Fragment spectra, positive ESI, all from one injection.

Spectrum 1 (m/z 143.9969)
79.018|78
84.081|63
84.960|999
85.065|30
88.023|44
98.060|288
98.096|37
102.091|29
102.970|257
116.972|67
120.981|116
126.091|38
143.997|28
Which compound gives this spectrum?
Reads as calcium adduct ion (CaC3H6NO3+). Confidence 0.58. tR 365 s.

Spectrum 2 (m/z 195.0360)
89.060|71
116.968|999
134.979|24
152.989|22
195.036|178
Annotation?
Reads as inorganic or metal-containing ion. Confidence 0.80. tR 348 s.

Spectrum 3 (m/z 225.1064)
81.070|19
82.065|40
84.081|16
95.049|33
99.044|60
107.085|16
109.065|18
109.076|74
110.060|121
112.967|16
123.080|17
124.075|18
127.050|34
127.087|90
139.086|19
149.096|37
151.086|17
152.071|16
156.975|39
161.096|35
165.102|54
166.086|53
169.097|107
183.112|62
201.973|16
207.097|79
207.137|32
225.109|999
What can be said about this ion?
Neutral losses: H2O to 207.097. Small ions: 109.076 C6H9N2+, 107.085 C8H11+, 84.081 C5H10N+, 82.065 C5H8N+, 81.070 C6H9+. No confident formula. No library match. tR 349 s.

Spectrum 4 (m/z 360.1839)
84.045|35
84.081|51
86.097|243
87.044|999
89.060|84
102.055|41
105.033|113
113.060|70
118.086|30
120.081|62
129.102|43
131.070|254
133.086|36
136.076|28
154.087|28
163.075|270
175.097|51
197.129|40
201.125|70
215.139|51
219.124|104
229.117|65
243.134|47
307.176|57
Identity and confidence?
Small ions: 120.081 C8H10N+, 89.060 C4H9O2+, 87.044 C4H7O2+, 86.097 C5H12N+, 84.081 C5H10N+. No confident formula. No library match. tR 357 s.

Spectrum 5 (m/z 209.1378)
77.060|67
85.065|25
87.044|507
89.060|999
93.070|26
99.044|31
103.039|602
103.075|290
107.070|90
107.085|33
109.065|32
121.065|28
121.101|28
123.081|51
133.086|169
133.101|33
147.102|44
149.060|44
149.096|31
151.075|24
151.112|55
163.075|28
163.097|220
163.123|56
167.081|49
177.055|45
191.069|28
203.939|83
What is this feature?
Ion C9H21O5+, likely [M+H]+ of C9H20O5; structure open. Confidence 0.86. tR 364 s.
Peaks: 163.097: C7H15O4+ (C2H6O lost); 147.102: C7H15O3+ (C2H6O2 lost); 133.086: C6H13O3+ (C3H8O2 lost); 123.081: C8H11O+ (CH10O4 lost); 107.070: C4H11O3+; 103.075: C5H11O2+; 103.039: C4H7O3+; 89.060: C4H9O2+; 87.044: C4H7O2+; 77.060: C3H9O2+
Possible structures for C9H20O5 [M+H]+ (probability): COCCOCCOCCOCCO 0.17; 2-[2-[2-(ethoxymethoxy)ethoxy]ethoxy]ethanol, CCOCOCCOCCOCCO 0.08; not listed 0.75

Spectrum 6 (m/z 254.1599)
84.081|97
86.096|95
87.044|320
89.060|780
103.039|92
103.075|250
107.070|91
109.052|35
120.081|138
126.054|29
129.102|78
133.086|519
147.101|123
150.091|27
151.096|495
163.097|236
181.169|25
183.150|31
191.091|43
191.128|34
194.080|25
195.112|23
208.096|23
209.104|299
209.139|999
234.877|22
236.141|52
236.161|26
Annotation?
Neutral losses: CH3NO to 209.139, C3H9NO2 to 163.097. Tentative formulas, best first: C10H24NO6+ 0.79. Assuming C10H24NO6+: main product ions: 209.139 C9H21O5+, 191.091 C8H15O5+, 163.097 C7H15O4+, 151.096 C6H15O4+, 147.101 C7H15O3+, 133.086 C6H13O3+, 107.070 C4H11O3+, 103.075 C5H11O2+, 103.039 C4H7O3+, 89.060 C4H9O2+, 87.044 C4H7O2+. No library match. tR 363 s.

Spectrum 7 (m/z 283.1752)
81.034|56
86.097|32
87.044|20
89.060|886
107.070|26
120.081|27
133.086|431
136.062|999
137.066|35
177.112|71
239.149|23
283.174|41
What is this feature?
Composition C12H27O7+; not identified further. Confidence 0.97. tR 362 s.
Peaks: 283.174: precursor; 177.112: C8H17O4+; 133.086: C6H13O3+; 89.060: C4H9O2+; 81.034: C5H5O+

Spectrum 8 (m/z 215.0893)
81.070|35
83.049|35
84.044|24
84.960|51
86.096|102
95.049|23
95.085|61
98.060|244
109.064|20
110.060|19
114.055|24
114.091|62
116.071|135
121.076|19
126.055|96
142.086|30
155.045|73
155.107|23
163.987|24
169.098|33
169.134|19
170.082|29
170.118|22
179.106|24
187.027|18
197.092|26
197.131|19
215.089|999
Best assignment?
Small ions: 170.082 C8H12NO3+, 155.045 C6H7N2O3+, 121.076 C7H9N2+, 95.085 C7H11+, 84.044 C4H6NO+. No confident formula. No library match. tR 360 s.

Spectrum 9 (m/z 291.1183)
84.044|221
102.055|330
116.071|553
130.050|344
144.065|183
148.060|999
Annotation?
[M+H]+ of C11H18N2O7; a weak lead is CC(O)C(=O)NC(C)C(=O)NC(CCC(=O)O)C(=O)O or something close to it. Class: Carboxylic acids and derivatives. Confidence 0.69. tR 361 s.
Peaks: 148.060: C5H10NO4+; 144.065: C6H10NO3+; 130.050: C5H8NO3+; 116.071: C5H10NO2+; 102.055: C4H8NO2+; 84.044: C4H6NO+
Possible structures for C11H18N2O7 [M+H]+ (probability): CC(O)C(=O)NC(C)C(=O)NC(CCC(=O)O)C(=O)O 0.69; not listed 0.31

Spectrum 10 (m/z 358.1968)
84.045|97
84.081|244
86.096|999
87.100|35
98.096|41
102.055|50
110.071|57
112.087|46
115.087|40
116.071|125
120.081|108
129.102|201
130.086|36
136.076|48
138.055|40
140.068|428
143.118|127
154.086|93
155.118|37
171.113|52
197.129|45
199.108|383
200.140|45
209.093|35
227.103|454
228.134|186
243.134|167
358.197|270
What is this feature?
Ion C16H28N3O6+, likely [M+H]+ of C16H27N3O6; structure open. Confidence 0.78. tR 363 s.
Peaks: 358.197: precursor; 243.134: C11H19N2O4+; 228.134: C10H18N3O3+; 227.103: C10H15N2O4+; 200.140: C9H18N3O2+; 199.108: C9H15N2O3+; 197.129: C10H17N2O2+; 171.113: C8H15N2O2+; 154.086: C8H12NO2+; 143.118: C7H15N2O+; 138.055: C7H8NO2+; 136.076: C8H10NO+; 129.102: C6H13N2O+; 120.081: C8H10N+; 116.071: C5H10NO2+; 115.087: C5H11N2O+; 112.087: C5H10N3+; 110.071: C5H8N3+; 102.055: C4H8NO2+; 98.096: C6H12N+; 86.096: C5H12N+; 84.081: C5H10N+; 84.045: C4H6NO+

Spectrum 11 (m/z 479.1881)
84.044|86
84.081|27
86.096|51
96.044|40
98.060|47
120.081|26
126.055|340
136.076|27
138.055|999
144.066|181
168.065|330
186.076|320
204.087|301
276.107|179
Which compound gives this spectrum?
[M+H-H2O]+ of C19H32N2O13; probably (NAG)(NAM)-None, CC(=O)NC1C(OC2C(CO)OC(O)C(NC(C)=O)C2OC(C)C(=O)O)OC(CO)C(O)C1O or a near isomer. Class: Organooxygen compounds. Confidence 0.82. tR 352 s.
Peaks: 276.107: C11H18NO7+; 204.087: C8H14NO5+; 186.076: C8H12NO4+; 168.065: C8H10NO3+; 144.066: C6H10NO3+; 138.055: C7H8NO2+; 126.055: C6H8NO2+; 98.060: C5H8NO+; 86.096: C5H12N+; 84.044: C4H6NO+
Possible structures (probability): (NAG)(NAM)-None, CC(=O)NC1C(OC2C(CO)OC(O)C(NC(C)=O)C2OC(C)C(=O)O)OC(CO)C(O)C1O as [M+H-H2O]+ 0.48; (NAG)(anNAM)-None, CC(=O)NC1C(OC2C3COC(O3)C(NC(C)=O)C2OC(C)C(=O)O)OC(CO)C(O)C1O as [M+H]+ 0.07; beta-MurNAc-(1->4)-GlcpNAc, CC(=O)NC1C(O)OC(CO)C(OC2OC(CO)C(O)C(OC(C)C(=O)O)C2NC(C)=O)C1O as [M+H-H2O]+ 0.07; CC(=O)NC1C(OC(=O)C(C)OC2C(O)C(CO)OC(O)C2NC(C)=O)OC(CO)C(O)C1O as [M+H-H2O]+ 0.03; not listed 0.35

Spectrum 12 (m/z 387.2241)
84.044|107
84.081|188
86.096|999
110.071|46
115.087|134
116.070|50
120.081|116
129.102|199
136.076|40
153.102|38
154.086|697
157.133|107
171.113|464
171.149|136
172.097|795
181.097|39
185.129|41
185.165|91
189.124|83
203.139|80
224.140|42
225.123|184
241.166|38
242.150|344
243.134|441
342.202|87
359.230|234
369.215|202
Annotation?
Ion C17H31N4O6+, likely [M+H]+ of C17H30N4O6; structure open. Confidence 0.82. tR 364 s.
Peaks: 369.215: C17H29N4O5+ (H2O lost); 359.230: C16H31N4O5+ (CO lost); 342.202: C16H28N3O5+ (CH3NO lost); 243.134: C11H19N2O4+; 242.150: C11H20N3O3+; 225.123: C11H17N2O3+; 203.139: C9H19N2O3+; 189.124: C8H17N2O3+; 185.165: C10H21N2O+; 185.129: C9H17N2O2+; 172.097: C8H14NO3+; 171.149: C9H19N2O+; 171.113: C8H15N2O2+; 157.133: C8H17N2O+; 154.086: C8H12NO2+; 136.076: C8H10NO+; 129.102: C6H13N2O+; 120.081: C8H10N+; 116.070: C5H10NO2+; 115.087: C5H11N2O+; 110.071: C5H8N3+; 86.096: C5H12N+; 84.081: C5H10N+; 84.044: C4H6NO+

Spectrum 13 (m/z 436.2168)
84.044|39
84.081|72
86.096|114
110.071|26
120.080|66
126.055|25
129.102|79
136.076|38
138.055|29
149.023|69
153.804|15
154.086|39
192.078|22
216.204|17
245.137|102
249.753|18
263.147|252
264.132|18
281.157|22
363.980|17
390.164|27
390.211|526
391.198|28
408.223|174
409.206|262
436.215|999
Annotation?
Tentative composition C18H31N5NaO6+. Confidence 0.54. tR 351 s.
Peaks: 436.215: precursor; 409.206: C17H30N4NaO6+ (HCN lost); 408.223: C17H31N5NaO5+ (CO lost); 390.211: C17H29N5NaO4+ (CH2O2 lost); 390.164: C17H25N3NaO6+ (CH6N2 lost); 281.157: C11H22N4NaO3+; 154.086: C8H12NO2+; 149.023: C8H5O3+; 138.055: C7H8NO2+; 136.076: C8H10NO+; 129.102: C6H13N2O+; 126.055: C6H8NO2+; 120.080: C8H10N+; 110.071: C5H8N3+; 86.096: C5H12N+; 84.081: C5H10N+; 84.044: C4H6NO+

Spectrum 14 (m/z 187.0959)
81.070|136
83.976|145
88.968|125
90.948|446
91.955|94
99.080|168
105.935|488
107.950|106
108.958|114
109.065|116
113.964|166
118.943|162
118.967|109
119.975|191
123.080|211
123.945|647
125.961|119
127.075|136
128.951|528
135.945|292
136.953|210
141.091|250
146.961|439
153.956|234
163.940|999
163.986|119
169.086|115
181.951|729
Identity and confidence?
Reads as inorganic or metal-containing ion. Confidence 0.80. tR 351 s.

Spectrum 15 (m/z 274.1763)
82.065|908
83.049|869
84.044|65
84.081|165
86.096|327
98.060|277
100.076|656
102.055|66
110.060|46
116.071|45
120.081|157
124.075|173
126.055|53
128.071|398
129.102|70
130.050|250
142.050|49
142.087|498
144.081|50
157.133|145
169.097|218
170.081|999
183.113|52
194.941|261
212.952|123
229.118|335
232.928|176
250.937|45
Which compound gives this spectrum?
Tentative composition C12H24N3O4+. Confidence 0.59. tR 360 s.
Peaks: 229.118: C10H17N2O4+ (C2H7N lost); 183.113: C9H15N2O2+ (C3H9NO2 lost); 170.081: C8H12NO3+; 169.097: C8H13N2O2+; 157.133: C8H17N2O+; 144.081: C10H10N+; 142.087: C7H12NO2+; 142.050: C6H8NO3+; 130.050: C5H8NO3+; 129.102: C6H13N2O+; 128.071: C6H10NO2+; 126.055: C6H8NO2+; 124.075: C7H10NO+; 120.081: C8H10N+; 116.071: C5H10NO2+; 110.060: C6H8NO+; 102.055: C4H8NO2+; 100.076: C5H10NO+; 98.060: C5H8NO+; 86.096: C5H12N+; 84.081: C5H10N+; 84.044: C4H6NO+; 83.049: C5H7O+; 82.065: C5H8N+
